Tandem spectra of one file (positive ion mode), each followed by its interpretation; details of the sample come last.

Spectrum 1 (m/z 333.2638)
57.0704 485 C4H9+
67.0546 417 C5H7+
69.0702 225 C5H9+
81.0701 809 C6H9+
85.0651 229 C5H9O+
85.1012 229 C6H13+
93.0696 179 C7H9+
95.0855 672 C7H11+
109.1013 458 C8H13+
113.0959 343 C7H13O+
121.1012 308 C9H13+
123.1169 220 C9H15+
127.1119 264 C8H15O+
133.1017 214 C10H13+
135.1167 297 C10H15+
187.1329 164 C10H19O3+
279.2314 999 C18H31O2+ loss of 3 H2O
280.2335 205
What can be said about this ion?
Ion C18H37O5+, likely [M+H]+ of C18H36O5; structure open. Retention 4.4 min.
Possible structures for C18H36O5 [M+H]+ (probability): 9,11,12-trihydroxyoctadecanoic acid, CCCCCCC(O)C(O)CC(O)CCCCCCCC(=O)O, p=9%; 10,11,12-trihydroxyoctadecanoic acid, CCCCCCC(O)C(O)C(O)CCCCCCCCC(=O)O, p=6%; 9,10,12-trihydroxyoctadecanoic acid, CCCCCCC(O)CC(O)C(O)CCCCCCCC(=O)O, p=5%; other, p=80%

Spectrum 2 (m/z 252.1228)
50.0176 36
57.0704 52 C4H9+
80.9481 190
104.1069 168 C5H14NO+
109.1012 55 C8H13+
152.0059 84
178.0486 62
196.0602 769 C9H10NO4+ loss of C4H8
197.0648 65
197.0823 47
220.8593 42
224.0918 946 C11H14NO4+ loss of C2H4
225.0959 62
243.1124 39
252.1222 999 C13H18NO4+ (precursor)
Which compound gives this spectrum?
[M+H]+ of C13H17NO4, probably CCOC(=O)c1cc(C(=O)OCC)c(C)nc1C. Retention 4.4 min.
Possible structures for C13H17NO4 [M+H]+ (probability): CCOC(=O)c1cc(C(=O)OCC)c(C)nc1C, p=74%; other, p=26%

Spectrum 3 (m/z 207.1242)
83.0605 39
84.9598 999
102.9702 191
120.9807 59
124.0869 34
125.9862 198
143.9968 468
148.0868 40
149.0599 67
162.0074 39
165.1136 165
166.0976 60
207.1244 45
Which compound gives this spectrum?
Best ion formula, uncertain: C10H15N4O+. This spectrum alone may not be enough to confirm it. Some main peaks are unassigned, so the spectrum may be mixed. Retention 4.4 min.

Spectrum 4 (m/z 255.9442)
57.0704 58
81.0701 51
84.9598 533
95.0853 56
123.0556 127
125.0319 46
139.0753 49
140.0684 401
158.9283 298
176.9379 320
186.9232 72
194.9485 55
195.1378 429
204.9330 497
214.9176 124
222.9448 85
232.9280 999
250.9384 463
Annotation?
Reads as inorganic or metal-containing ion. Retention 4.5 min.

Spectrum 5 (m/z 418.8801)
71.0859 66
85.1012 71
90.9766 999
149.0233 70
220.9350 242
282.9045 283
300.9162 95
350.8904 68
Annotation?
Reads as inorganic or metal-containing ion. Retention 4.5 min.

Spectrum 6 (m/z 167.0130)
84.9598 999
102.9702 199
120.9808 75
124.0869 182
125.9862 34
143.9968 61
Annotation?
Reads as inorganic or metal-containing ion. Retention 4.6 min.

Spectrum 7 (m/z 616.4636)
57.0340 39
59.0496 999 C3H7O+
117.0910 378 C6H13O2+
175.1328 160 C9H19O3+
208.8964 31
327.7207 31
447.3453 36
What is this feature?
[M+NH4]+ of C30H62O11, probably PPG (10), CC(O)COC(C)COC(C)COC(C)COC(C)COC(C)COC(C)COC(C)COC(C)COC(C)CO. Retention 4.6 min.
Possible structures for C30H62O11 [M+NH4]+ (probability): PPG (10), CC(O)COC(C)COC(C)COC(C)COC(C)COC(C)COC(C)COC(C)COC(C)COC(C)CO, p=81%; CC(O)COC(C)COC(C)COC(C)COC(C)COCC(C)OCC(C)OCC(C)OCC(C)OCC(C)O, p=6%; other, p=13%

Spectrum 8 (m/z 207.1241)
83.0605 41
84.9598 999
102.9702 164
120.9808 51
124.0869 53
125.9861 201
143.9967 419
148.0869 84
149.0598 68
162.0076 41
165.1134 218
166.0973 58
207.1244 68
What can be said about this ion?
Composition C10H15N4O+; not identified further. Another ion of the same compound would help confirm this. Some main peaks are unassigned, so the spectrum may be mixed. Retention 4.8 min.

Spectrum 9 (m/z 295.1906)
57.0704 471 C4H9+
80.9482 74
83.0854 118 C6H11+
85.0285 929 C4H5O2+
90.9769 553
101.0232 456 C4H5O3+
137.0598 88 C8H9O2+
139.1117 265 C9H15O+
158.9648 132
175.1119 270 C12H15O+
193.1217 284 C12H17O2+
195.1743 90 C13H23O+
203.1067 98
221.1172 999 C13H17O3+ loss of C4H10O
222.1198 114
239.1284 251 C13H19O4+ loss of C4H8
266.8937 80
295.1894 241 C17H27O4+ (precursor)
What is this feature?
Ion C17H27O4+, likely [M+H]+ of C17H26O4; structure open. Retention 4.8 min.

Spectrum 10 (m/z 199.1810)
55.9349 128
62.9821 149
69.0701 131 C5H9+
74.0966 999 C4H12N+
88.9683 121
100.0757 398 C5H10NO+ loss of C6H13N
125.0022 132
128.9506 641
135.9451 177
141.1385 307 C8H17N2+ loss of C3H6O
146.9612 393
149.0597 120
153.9554 65
158.1541 67 C9H20NO+ loss of C2H3N
158.9612 150
170.1777 572
176.9712 60
199.1798 327 C11H23N2O+ (precursor)
What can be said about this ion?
Ion C11H23N2O+, likely [M+H]+ of C11H22N2O; structure open. A better scan would help confirm this. Retention 4.9 min.
Possible structures for C11H22N2O [M+H]+ (probability): 3-cyclohexyl-1,1-diethylurea, CCN(CC)C(=O)NC1CCCCC1, p=25%; other, p=75%

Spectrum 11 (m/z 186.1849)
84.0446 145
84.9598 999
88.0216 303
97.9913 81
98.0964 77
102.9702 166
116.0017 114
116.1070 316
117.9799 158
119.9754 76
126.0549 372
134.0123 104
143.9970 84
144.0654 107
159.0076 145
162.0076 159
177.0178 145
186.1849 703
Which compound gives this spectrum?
Ion C11H24NO+, likely [M+H]+ of C11H23NO; structure open. Some main peaks are unassigned, so the spectrum may be mixed. Retention 4.9 min.

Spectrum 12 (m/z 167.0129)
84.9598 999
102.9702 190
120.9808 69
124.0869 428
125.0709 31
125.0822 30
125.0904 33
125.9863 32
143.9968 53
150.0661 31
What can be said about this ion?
Reads as calcium adduct ion (CaC5H7N2O2+). Retention 4.9 min.

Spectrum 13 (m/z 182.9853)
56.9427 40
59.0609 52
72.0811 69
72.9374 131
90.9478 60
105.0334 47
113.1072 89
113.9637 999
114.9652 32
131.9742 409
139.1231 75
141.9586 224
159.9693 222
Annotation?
Reads as inorganic or metal-containing ion. Retention 4.9 min.

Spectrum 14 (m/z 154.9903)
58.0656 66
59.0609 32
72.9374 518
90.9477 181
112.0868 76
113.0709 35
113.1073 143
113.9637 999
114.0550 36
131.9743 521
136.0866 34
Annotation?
Reads as inorganic or metal-containing ion. Retention 4.9 min.

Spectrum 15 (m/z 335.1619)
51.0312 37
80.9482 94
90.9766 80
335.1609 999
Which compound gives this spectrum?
Best ion formula, uncertain: C20H24NaO3+. Another ion of the same compound would help confirm this. Retention 4.9 min.

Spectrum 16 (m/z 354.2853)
59.0496 172 C3H7O+
80.9482 77
87.0440 111 C4H7O2+
90.9767 91
103.0754 999 C5H11O2+
Annotation?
Ion C17H40NO6+, likely [M+NH4]+ of C17H36O6; structure open. Retention 5.0 min.
Possible structures for C17H36O6 [M+NH4]+ (probability): CCCCCCOCCOCCOCCOCCOCCOC, p=15%; other, p=85%

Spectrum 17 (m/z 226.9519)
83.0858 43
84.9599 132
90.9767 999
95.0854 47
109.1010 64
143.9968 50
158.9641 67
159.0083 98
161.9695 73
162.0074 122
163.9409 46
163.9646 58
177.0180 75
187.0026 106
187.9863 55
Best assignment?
Reads as salt cluster ion (C3HO4F3Na3+). Retention 5.0 min.

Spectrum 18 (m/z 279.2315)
57.0705 437 C4H9+
67.0547 364 C5H7+
69.0703 117 C5H9+
80.9481 999
81.0701 551 C6H9+
85.1014 393 C6H13+
90.9767 214
93.0699 220 C7H9+
95.0856 706 C7H11+
109.1012 361 C8H13+
113.0959 437 C7H13O+
123.1170 228 C9H15+
133.1012 210 C10H13+
135.1172 98 C10H15+
149.0231 125
149.1328 95 C11H17+
204.0439 262
279.2320 599 C18H31O2+ (precursor)
What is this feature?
Best ion formula, uncertain: C18H31O2+. May be an in-source fragment. Retention 5.0 min.

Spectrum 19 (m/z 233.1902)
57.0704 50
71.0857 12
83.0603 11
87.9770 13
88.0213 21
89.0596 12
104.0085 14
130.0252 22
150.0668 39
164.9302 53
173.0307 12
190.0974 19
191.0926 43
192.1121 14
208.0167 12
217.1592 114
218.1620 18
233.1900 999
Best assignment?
Best ion formula, uncertain: C16H25O+. This spectrum alone may not be enough to confirm it. Retention 5.0 min.

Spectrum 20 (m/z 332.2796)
57.0703 414 C4H9+
58.0656 256
67.0546 672 C5H7+
81.0700 664 C6H9+
85.1013 572 C6H13+
91.0543 673 C7H7+
95.0856 619 C7H11+
109.1012 435 C8H13+
113.0960 569 C7H13O+
121.1011 242 C9H13+
123.1167 234 C9H15+
133.1012 294 C10H13+
135.1165 462 C10H15+
145.1222 229 C8H17O2+
149.0597 999
153.1274 239 C10H17O+
240.2688 276 C16H34N+ loss of C2H4O4
279.2311 738 C18H31O2+ loss of 2 H2O + NH3
What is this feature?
Composition C18H38NO4+; not identified further. Likely class: Fatty Acyls. Retention 5.0 min.

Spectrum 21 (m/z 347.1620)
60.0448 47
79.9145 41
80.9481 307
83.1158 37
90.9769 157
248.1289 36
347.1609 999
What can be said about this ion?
Best ion formula, uncertain: C18H28KO4+. Another ion of the same compound would help confirm this. Retention 5.0 min.

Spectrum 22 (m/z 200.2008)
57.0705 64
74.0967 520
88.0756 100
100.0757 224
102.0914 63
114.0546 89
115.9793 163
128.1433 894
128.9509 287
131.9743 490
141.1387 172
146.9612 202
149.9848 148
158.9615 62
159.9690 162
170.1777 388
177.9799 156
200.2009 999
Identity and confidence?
Ion C12H26NO+, likely [M+H]+ of C12H25NO; structure open. Retention 5.0 min.

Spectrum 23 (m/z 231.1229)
82.0653 29 C5H8N+
83.0605 64 C4H7N2+
84.0446 27 C4H6NO+
88.1081 31
107.0600 60 C6H7N2+
124.0867 30 C6H10N3+
130.0249 212
148.0868 286 C8H10N3+ loss of C4H5NO
149.0713 242 C8H9N2O+ loss of C4H6N2
149.0813 34 C7H9N4+ loss of C5H6O
150.0665 204 C7H8N3O+ loss of C5H7N
162.9986 40
173.0306 159
174.1282 33
189.1134 190 C10H13N4+ loss of C2H2O
190.0965 290 C10H12N3O+ loss of C2H3N
216.0935 41
231.1228 999 C12H15N4O+ (precursor)
Which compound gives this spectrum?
Composition C12H15N4O+; not identified further. A better scan would help confirm this. Retention 5.1 min.

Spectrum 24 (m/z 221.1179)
57.0703 574 C4H9+
58.0657 412
59.0609 67
90.9767 999
91.0544 108 C7H7+
111.9681 156
119.0491 482 C8H7O+
135.0435 80 C8H7O2+ loss of C5H10O
139.9630 50
147.0441 802 C9H7O2+ loss of C4H10O
153.9803 55
157.9741 105
163.0390 93 C9H7O3+ loss of C4H10
163.0743 82 C10H11O2+ loss of C3H6O
163.0866 89
165.0551 542 C9H9O3+ loss of C4H8
178.1223 597
203.1062 107 C13H15O2+ loss of H2O
What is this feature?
Ion C13H17O3+, likely [M+H]+ of C13H16O3; structure open. Retention 5.1 min.
Possible structures for C13H16O3 [M+H]+ (probability): 3-(4-butoxyphenyl)prop-2-enoic acid, CCCCOc1ccc(C=CC(=O)O)cc1, p=9%; 3-[4-(2-methylpropoxy)phenyl]prop-2-enoic acid, CC(C)COc1ccc(C=CC(=O)O)cc1, p=7%; 3-(3-tert-butyl-4-hydroxyphenyl)prop-2-enoic acid, CC(C)(C)c1cc(C=CC(=O)O)ccc1O, p=3%; other, p=81%

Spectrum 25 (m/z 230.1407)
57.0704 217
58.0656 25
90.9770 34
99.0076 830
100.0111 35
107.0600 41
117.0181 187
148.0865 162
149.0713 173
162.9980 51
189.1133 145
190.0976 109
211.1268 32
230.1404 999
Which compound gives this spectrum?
Best ion formula, uncertain: C12H16N5+. A better scan would help confirm this. Retention 5.1 min.

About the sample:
Organism: Mus musculus
Mass spectrometer: Q Exactive
Study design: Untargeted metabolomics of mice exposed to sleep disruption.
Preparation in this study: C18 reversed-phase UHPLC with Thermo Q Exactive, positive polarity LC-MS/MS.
Treatment: sleep disruption (group not specified)
Method: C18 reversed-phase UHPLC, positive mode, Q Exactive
Strain: C57BL/6N
Project: ONR MouseStudy
Keywords: Sleep disruption
